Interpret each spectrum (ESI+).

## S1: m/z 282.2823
282.282: 1.000 <C18H36NO+ (precursor)>, 247.245: 0.292 <C18H31+ (H2O + NH3 lost)>, 265.255: 0.275 <C18H33O+ (NH3 lost)>, 97.102: 0.147 <C7H13+>, 114.092: 0.112 <C6H12NO+>, 135.118: 0.103 <C10H15+>, 111.118: 0.101 <C8H15+>, 128.108: 0.093 <C7H14NO+>, 95.087: 0.088 <C7H11+>, 149.134: 0.087 <C11H17+>
ID: Tentatively the lipid FA 18:1 amide (C18H35NO, [M+H]+). RT = 77.3 min

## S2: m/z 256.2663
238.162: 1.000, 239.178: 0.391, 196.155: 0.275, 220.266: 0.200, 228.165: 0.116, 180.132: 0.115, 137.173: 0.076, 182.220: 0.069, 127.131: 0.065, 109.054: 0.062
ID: Best ion formula, uncertain: C16H34NO+. A better scan would help confirm this. Much of the strong signal is not assigned to this ion. RT = 76.6 min

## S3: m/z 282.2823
282.282: 1.000 <C18H36NO+ (precursor)>, 247.245: 0.303 <C18H31+ (H2O + NH3 lost)>, 265.256: 0.278 <C18H33O+ (NH3 lost)>, 97.102: 0.143 <C7H13+>, 114.093: 0.099 <C6H12NO+>, 135.118: 0.097 <C10H15+>, 111.118: 0.094 <C8H15+>, 128.108: 0.092 <C7H14NO+>, 149.134: 0.080 <C11H17+>, 95.087: 0.080 <C7H11+>
ID: Tentatively the lipid FA 18:1 amide (C18H35NO, [M+H]+). RT = 76.2 min

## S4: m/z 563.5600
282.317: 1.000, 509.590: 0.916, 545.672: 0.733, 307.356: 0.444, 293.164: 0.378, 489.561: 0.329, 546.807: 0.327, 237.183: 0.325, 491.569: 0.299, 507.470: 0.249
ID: Best ion formula, uncertain: C36H71N2O2+. A better scan would help confirm this. Much of the strong signal is not assigned to this ion. RT = 76.9 min

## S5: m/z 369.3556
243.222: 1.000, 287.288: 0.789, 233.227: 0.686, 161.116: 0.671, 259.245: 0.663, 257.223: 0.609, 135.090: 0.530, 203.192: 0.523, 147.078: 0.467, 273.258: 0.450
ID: The ion is C27H45+. A better scan would help confirm this. Much of the strong signal is not assigned to this ion. RT = 76.5 min

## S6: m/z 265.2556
265.256: 1.000 <C18H33O+ (precursor)>, 247.245: 0.167 <C18H31+ (H2O lost)>, 97.102: 0.106 <C7H13+>, 95.087: 0.088 <C7H11+>, 109.102: 0.074 <C8H13+>, 111.118: 0.066 <C8H15+>, 135.118: 0.063 <C10H15+>, 149.134: 0.055 <C11H17+>, 121.103: 0.054 <C9H13+>, 111.082: 0.048 <C7H11O+>
ID: The ion is C18H33O+. Class: Fatty Acyls. RT = 76.8 min

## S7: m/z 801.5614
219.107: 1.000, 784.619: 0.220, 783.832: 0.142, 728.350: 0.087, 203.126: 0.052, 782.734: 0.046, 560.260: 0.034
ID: Tentatively Irganox 3114, CC(C)(C)c1cc(Cn2c(=O)n(Cc3cc(C(C)(C)C)c(O)c(C(C)(C)C)c3)c(=O)n(Cc3cc(C(C)(C)C)c(O)c(C(C)(C)C)c3)c2=O)cc(C(C)(C)C)c1O (C48H69N3O6, [M+NH4]+). A better scan would help confirm this. RT = 77.2 min.
Chance of each structure for C48H69N3O6 [M+NH4]+: Irganox 3114, CC(C)(C)c1cc(Cn2c(=O)n(Cc3cc(C(C)(C)C)c(O)c(C(C)(C)C)c3)c(=O)n(Cc3cc(C(C)(C)C)c(O)c(C(C)(C)C)c3)c2=O)cc(C(C)(C)C)c1O: 0.67 | something else: 0.33

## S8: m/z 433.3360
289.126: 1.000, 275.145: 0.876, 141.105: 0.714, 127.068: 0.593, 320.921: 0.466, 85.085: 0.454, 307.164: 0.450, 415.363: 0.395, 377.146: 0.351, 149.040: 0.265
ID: Best ion formula, uncertain: C27H45O4+. A better scan would help confirm this. Much of the strong signal is not assigned to this ion. RT = 77.1 min

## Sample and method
Organism: Mus musculus
Instrument: LTQ Orbitrap Velos
Preparation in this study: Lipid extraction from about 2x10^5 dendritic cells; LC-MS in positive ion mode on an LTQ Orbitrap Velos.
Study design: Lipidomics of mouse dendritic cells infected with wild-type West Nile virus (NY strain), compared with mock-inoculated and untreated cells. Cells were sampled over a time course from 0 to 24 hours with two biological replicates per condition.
Sample metadata: material: dendritic cells; time: 4 h; method: lipidomics, positive mode, LTQ Orbitrap Velos; treatment: West Nile virus wild type (WNV-NY)
Title: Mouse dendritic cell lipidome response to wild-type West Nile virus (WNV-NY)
Keywords: omics, proteomics, West Nile virus
MassIVE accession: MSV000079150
